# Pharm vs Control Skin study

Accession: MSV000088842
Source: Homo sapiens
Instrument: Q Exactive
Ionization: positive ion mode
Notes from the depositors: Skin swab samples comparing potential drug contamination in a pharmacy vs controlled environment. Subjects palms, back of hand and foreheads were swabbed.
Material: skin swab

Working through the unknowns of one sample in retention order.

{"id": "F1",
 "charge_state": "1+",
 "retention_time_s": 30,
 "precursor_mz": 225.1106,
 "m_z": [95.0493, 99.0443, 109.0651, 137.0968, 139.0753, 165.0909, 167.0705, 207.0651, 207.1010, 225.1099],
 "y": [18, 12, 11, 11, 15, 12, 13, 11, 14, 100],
 "ion": ["C6H7O+", "C5H7O2+", "C7H9O+", "C9H13O+", "C8H11O2+", "C10H13O2+", "", "", "", "C10H18NaO4+ precursor"]}
Call: Ion formula probably C10H18NaO4+. A better scan would help confirm this.

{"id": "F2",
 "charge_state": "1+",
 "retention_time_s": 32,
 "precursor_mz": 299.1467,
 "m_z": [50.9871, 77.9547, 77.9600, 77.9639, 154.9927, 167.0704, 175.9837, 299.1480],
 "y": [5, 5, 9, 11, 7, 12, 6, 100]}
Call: Ion formula probably C13H24NaO6+. A better scan would help confirm this.

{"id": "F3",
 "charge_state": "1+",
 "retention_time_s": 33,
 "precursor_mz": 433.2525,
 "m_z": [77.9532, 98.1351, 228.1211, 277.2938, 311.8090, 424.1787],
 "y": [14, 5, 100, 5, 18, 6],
 "ion": ["", "", "C9H19NNaO4+", "", "", ""]}
Call: Likely Dexpanthenol, CC(C)(CO)C(O)C(=O)NCCCO (C9H19NO4, [2M+Na]+). Class: Fatty Acyls. Another ion of the same compound would help confirm this.
